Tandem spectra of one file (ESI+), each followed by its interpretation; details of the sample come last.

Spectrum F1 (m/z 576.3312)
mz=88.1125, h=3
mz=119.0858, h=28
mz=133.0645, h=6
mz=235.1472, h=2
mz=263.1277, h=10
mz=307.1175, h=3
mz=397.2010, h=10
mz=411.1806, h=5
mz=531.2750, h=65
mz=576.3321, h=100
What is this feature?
Neutral losses: C2H7N to 531.2750. Small ions: 119.0858 C9H11+. Formula candidates: C28H51NO9P+ (score 0.28, explains 97%); C35H46NO6+ (score 0.09, explains 97%). RT 128 s.

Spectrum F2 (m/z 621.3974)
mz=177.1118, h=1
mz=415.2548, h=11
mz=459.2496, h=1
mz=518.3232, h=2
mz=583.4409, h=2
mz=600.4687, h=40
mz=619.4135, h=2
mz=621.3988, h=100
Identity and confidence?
The ion is C30H62KO10+. This ion alone may not settle the call. RT 95 s.

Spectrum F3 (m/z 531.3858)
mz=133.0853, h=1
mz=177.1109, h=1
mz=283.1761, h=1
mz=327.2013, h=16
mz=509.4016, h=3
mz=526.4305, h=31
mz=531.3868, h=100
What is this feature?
The ion is C27H56NaO8+. This ion alone may not settle the call. RT 121 s.

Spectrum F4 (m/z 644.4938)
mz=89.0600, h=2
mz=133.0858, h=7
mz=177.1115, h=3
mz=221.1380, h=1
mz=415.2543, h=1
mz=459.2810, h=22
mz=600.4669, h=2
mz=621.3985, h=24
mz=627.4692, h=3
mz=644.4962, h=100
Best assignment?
C32H70NO11+; most likely C32H66O11 as [M+NH4]+. No structure assigned. Class: Organooxygen compounds. RT 95 s.
Peaks: 644.4962: C32H70NO11+ precursor; 627.4692: C32H67O11+ loss of NH3; 459.2810: C20H43O11+; 415.2543: C18H39O10+; 221.1380: C10H21O5+; 177.1115: C8H17O4+; 133.0858: C6H13O3+; 89.0600: C4H9O2+
Structure candidates for C32H66O11 [M+NH4]+, most likely first: CCCCCCCCCCCCOCCOCCOCCOCCOCCOCCOCCOCCOCCOCCO, p=0.35; CCCCCCCCCCC(C)OCCOCCOCCOCCOCCOCCOCCOCCOCCOCCO (in silico), p=0.03; not listed, p=0.62

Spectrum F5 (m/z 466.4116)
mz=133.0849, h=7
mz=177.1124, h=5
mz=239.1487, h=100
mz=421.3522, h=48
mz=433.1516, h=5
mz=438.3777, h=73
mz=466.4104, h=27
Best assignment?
Neutral losses: C2H4 to 438.3777, C2H7N to 421.3522. RT 129 s.

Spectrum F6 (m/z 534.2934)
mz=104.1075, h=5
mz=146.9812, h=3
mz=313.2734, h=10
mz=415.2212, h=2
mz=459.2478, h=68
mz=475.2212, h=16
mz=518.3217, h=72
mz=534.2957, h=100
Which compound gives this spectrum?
Ion formula probably C24H50KNO7P+. RT 94 s.
Peaks: 534.2957: C24H50KNO7P+ precursor; 475.2212: C21H41KO7P+ loss of C3H9N; 313.2734: C19H37O3+; 104.1075: C5H14NO+

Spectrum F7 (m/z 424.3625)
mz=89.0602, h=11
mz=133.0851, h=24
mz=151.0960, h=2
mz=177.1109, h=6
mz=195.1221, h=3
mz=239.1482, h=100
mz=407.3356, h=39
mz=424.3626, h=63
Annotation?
[M+NH4]+ of C22H46O6; probably Laureth-5, CCCCCCCCCCCCOCCOCCOCCOCCOCCO or a near isomer. Class: Organooxygen compounds. RT 107 s.
Peaks: 424.3626: C22H50NO6+ precursor; 407.3356: C22H47O6+ loss of NH3; 239.1482: C10H23O6+
Structure candidates for C22H46O6 [M+NH4]+, most likely first: Laureth-5, CCCCCCCCCCCCOCCOCCOCCOCCOCCO, p=0.78; CCCCCCCCCCC(C)OCCOCCOCCOCCOCCO, p=0.04; not listed, p=0.18

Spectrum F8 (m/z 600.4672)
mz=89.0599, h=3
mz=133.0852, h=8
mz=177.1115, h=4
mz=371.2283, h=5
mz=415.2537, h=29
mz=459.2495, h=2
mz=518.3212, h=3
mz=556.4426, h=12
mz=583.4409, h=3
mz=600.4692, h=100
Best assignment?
[M+NH4]+ of C30H62O10; probably Polidocanol, CCCCCCCCCCCCOCCOCCOCCOCCOCCOCCOCCOCCOCCO or a near isomer. Class: Organooxygen compounds. RT 95 s.
Peaks: 600.4692: C30H66NO10+ precursor; 583.4409: C30H63O10+ loss of NH3; 415.2537: C18H39O10+; 371.2283: C16H35O9+; 177.1115: C8H17O4+; 133.0852: C6H13O3+; 89.0599: C4H9O2+
Structure candidates for C30H62O10 [M+NH4]+, most likely first: Polidocanol, CCCCCCCCCCCCOCCOCCOCCOCCOCCOCCOCCOCCOCCO, p=0.84; not listed, p=0.16

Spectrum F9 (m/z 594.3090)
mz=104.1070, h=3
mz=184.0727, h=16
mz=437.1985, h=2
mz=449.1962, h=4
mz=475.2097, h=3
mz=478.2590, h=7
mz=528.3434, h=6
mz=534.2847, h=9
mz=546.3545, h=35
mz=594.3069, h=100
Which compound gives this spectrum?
Neutral losses: C2H4O2 to 534.2847. Small ions: 104.1070 C5H14NO+. RT 93 s.

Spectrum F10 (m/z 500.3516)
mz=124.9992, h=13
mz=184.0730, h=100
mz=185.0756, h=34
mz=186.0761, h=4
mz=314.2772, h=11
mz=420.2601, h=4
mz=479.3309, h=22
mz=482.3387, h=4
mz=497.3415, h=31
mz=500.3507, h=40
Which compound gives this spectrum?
Ion formula probably C27H51NO5P+. RT 96 s.
Peaks: 500.3507: C27H51NO5P+ precursor; 184.0730: C5H15NO4P+; 124.9992: C2H6O4P+

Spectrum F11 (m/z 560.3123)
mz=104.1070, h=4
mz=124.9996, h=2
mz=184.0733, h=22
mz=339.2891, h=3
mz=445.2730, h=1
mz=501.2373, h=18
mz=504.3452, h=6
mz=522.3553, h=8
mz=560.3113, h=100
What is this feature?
Probably LPC 18:1, C26H52NO7P, as [M+K]+. RT 108 s.
Peaks: 560.3113: C26H52KNO7P+ precursor; 504.3452: C26H51NO6P+ loss of HKO; 501.2373: C23H43KO7P+ loss of C3H9N; 339.2891: C21H39O3+; 104.1070: C5H14NO+

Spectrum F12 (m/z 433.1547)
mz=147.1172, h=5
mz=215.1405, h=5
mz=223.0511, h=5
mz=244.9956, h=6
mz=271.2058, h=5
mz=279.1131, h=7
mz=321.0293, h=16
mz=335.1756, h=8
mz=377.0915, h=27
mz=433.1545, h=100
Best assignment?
Neutral losses: C4H8 to 377.0915, H3PO4 to 335.1756. Small ions: 147.1172 C11H15+. Formula candidates: C24H27NaO4P+ (score 0.11, explains 90%). RT 129 s.

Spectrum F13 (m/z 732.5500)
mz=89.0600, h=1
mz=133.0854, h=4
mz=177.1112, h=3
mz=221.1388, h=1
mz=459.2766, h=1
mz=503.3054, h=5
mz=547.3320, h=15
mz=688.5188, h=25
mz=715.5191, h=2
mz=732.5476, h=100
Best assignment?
C36H78NO13+; most likely C36H74O13 as [M+NH4]+. No structure assigned. Class: Organooxygen compounds. This scan alone may not settle the call. RT 90 s.
Peaks: 732.5476: C36H78NO13+ precursor; 715.5191: C36H75O13+ loss of NH3; 547.3320: C24H51O13+; 503.3054: C22H47O12+; 177.1112: C8H17O4+; 133.0854: C6H13O3+
Structure candidates for C36H74O13 [M+NH4]+, most likely first: CCCCCCCCCCCCOCCOCCOCCOCCOCCOCCOCCOCCOCCOCCOCCOCCO, p=0.28; CCCCCCCCCCC(C)OCCOCCOCCOCCOCCOCCOCCOCCOCCOCCOCCOCCO (in silico), p=0.03; not listed, p=0.69

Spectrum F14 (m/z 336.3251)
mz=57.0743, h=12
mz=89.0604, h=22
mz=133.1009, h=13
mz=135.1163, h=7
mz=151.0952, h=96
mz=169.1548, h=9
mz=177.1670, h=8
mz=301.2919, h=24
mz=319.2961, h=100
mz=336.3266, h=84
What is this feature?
Ion formula probably C22H42NO+. This scan alone may not settle the call. RT 119 s.

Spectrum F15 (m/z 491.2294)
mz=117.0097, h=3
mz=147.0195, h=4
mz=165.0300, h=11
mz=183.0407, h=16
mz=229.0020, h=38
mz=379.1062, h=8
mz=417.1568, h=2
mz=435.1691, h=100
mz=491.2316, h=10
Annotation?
Ion formula probably C23H41O7P2+. Class: Benzene and substituted derivatives. RT 117 s.
Peaks: 491.2316: C23H41O7P2+ precursor; 435.1691: C19H33O7P2+ loss of C4H8; 379.1062: C15H25O7P2+; 229.0020: C5H11O6P2+; 165.0300: C5H10O4P+

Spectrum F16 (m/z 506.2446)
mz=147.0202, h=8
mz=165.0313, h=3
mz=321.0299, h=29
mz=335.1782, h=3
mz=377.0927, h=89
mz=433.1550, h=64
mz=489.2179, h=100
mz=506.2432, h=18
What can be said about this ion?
C23H42NO7P2+; most likely C23H38O7P2 as [M+NH4]+. No structure assigned. RT 130 s.
Peaks: 506.2432: C23H42NO7P2+ precursor; 489.2179: C23H39O7P2+ loss of NH3; 433.1550: C19H31O7P2+ loss of C4H11N; 377.0927: C15H23O7P2+; 321.0299: C11H15O7P2+; 147.0202: C5H8O3P+
Structure candidates for C23H38O7P2 [M+NH4]+, most likely first: CC(C)(C)c1cc(C(C)(C)C)c(OP2OCC3(CO2)COP(=O)(O)OC3)c(C(C)(C)C)c1 (in silico), p=0.18; not listed, p=0.82

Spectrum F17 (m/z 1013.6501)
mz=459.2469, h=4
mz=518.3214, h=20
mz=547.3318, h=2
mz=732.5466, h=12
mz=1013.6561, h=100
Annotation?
Probably LPC 16:0, C24H50NO7P, as [2M+Na]+. This ion alone may not settle the call. RT 90 s.

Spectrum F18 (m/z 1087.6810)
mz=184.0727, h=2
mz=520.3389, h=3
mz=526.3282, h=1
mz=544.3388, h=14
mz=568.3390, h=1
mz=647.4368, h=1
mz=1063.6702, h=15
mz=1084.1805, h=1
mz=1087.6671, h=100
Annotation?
Ion formula probably C56H101N2O14P2+. This ion alone may not settle the call. RT 75 s.

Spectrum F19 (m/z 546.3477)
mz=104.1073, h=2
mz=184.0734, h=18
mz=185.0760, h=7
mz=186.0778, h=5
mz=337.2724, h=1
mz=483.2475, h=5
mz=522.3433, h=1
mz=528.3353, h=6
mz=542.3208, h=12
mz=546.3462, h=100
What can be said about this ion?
Ion formula probably C28H51NO7P+. What was isolated is the M+2 isotope of that ion. RT 74 s.

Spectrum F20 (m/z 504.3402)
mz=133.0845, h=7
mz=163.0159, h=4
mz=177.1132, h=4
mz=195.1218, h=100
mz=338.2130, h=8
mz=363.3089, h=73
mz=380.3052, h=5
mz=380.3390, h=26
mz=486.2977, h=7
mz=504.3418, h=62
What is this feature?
Ion formula probably C24H52NNaO6P+. This scan alone may not settle the call. RT 109 s.

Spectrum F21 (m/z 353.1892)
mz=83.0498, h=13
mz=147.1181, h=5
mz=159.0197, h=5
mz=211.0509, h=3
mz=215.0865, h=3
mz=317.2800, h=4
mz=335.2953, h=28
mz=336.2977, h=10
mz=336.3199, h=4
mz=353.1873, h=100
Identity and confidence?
Small ions: 147.1181 C11H15+. RT 124 s.

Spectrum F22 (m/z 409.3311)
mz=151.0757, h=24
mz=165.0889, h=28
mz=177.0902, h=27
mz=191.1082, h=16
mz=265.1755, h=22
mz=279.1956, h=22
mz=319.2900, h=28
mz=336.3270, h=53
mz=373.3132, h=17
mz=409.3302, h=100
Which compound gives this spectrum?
Not annotated. RT 119 s.

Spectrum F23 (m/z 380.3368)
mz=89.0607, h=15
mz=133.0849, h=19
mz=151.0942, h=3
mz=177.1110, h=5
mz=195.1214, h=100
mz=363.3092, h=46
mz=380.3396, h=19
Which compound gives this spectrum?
[M+NH4]+ of C20H42O5; probably 3,6,9,12-Tetraoxatetracosan-1-ol, CCCCCCCCCCCCOCCOCCOCCOCCO or a near isomer. Class: Organooxygen compounds. RT 109 s.
Peaks: 380.3396: C20H46NO5+ precursor; 363.3092: C20H43O5+ loss of NH3; 195.1214: C8H19O5+
Structure candidates for C20H42O5 [M+NH4]+, most likely first: 3,6,9,12-Tetraoxatetracosan-1-ol, CCCCCCCCCCCCOCCOCCOCCOCCO, p=0.79; 2-[2-[2-[2-(3-methylundecoxy)ethoxy]ethoxy]ethoxy]ethanol, CCCCCCCCC(C)CCOCCOCCOCCOCCO, p=0.04; not listed, p=0.17

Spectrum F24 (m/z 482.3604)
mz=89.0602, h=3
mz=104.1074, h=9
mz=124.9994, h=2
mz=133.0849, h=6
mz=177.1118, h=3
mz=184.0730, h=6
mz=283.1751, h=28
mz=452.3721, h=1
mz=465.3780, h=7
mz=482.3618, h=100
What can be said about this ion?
Ion formula probably C24H53NO6P+. RT 120 s.

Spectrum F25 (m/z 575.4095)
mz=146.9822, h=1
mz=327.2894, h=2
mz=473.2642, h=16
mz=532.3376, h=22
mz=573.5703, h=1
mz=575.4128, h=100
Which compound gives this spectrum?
Ion formula probably C29H60NaO9+. This ion alone may not settle the call. RT 115 s.

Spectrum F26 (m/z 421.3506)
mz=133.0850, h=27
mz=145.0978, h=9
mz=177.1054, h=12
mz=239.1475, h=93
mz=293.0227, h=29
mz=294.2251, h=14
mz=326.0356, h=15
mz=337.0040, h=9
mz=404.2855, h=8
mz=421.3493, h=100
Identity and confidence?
Ion formula probably C23H49O6+. This scan alone may not settle the call. RT 127 s.
Peaks: 421.3493: C23H49O6+ precursor; 239.1475: C10H23O6+
Structure candidates for C23H48O6 [M+H]+, most likely first: 2-[2-[2-[2-(2-tridecoxyethoxy)ethoxy]ethoxy]ethoxy]ethanol, CCCCCCCCCCCCCOCCOCCOCCOCCOCCO, p=0.31; CC(C)CCCCCCCCCCOCCOCCOCCOCCOCCO, p=0.04; not listed, p=0.65

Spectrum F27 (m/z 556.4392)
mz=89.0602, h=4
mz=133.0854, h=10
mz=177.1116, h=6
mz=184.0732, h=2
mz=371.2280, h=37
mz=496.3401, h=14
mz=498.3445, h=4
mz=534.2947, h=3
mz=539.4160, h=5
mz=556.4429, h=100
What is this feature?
[M+NH4]+ of C28H58O9; a weak lead is Octaethylene glycol monododecyl ether, CCCCCCCCCCCCOCCOCCOCCOCCOCCOCCOCCOCCO or something close to it. Class: Organooxygen compounds. RT 94 s.
Peaks: 556.4429: C28H62NO9+ precursor; 539.4160: C28H59O9+ loss of NH3; 371.2280: C16H35O9+; 177.1116: C8H17O4+; 133.0854: C6H13O3+; 89.0602: C4H9O2+
Structure candidates for C28H58O9 [M+NH4]+, most likely first: Octaethylene glycol monododecyl ether, CCCCCCCCCCCCOCCOCCOCCOCCOCCOCCOCCOCCO, p=0.56; not listed, p=0.44

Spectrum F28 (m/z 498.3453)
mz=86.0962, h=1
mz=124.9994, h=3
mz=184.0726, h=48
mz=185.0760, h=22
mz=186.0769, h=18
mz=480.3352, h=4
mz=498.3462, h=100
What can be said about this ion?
Ion formula probably C24H51NO7P+. What was isolated is the M+2 isotope of that ion. RT 89 s.

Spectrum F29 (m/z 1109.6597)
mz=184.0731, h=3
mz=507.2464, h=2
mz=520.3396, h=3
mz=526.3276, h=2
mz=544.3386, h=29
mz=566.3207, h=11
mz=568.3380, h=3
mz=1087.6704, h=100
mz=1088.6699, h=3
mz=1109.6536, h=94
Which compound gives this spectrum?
The ion is C56H100N2NaO14P2+. This ion alone may not settle the call. Some main peaks are unassigned, so the spectrum may be mixed. RT 75 s.

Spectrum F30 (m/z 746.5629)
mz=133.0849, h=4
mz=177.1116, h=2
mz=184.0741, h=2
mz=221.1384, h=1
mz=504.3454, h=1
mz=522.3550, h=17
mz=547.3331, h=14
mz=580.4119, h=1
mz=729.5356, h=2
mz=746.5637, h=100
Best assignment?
Ion formula probably C37H80NO13+. The call may need more than this one scan. RT 111 s.
Peaks: 746.5637: C37H80NO13+ precursor; 729.5356: C37H77O13+ loss of NH3; 547.3331: C24H51O13+; 221.1384: C10H21O5+; 177.1116: C8H17O4+; 133.0849: C6H13O3+
Structure candidates for C37H76O13 [M+NH4]+, most likely first: CCCCCCCCCCCCCOCCOCCOCCOCCOCCOCCOCCOCCOCCOCCOCCOCCO, p=0.17; not listed, p=0.83

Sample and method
Source: Mus musculus
Study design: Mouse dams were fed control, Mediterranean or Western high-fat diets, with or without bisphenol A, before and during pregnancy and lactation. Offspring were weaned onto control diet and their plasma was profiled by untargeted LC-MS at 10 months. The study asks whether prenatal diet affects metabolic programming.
Sample metadata: material: plasma; treatment: maternal Mediterranean high-fat diet, no BPA; time: 10 months
Data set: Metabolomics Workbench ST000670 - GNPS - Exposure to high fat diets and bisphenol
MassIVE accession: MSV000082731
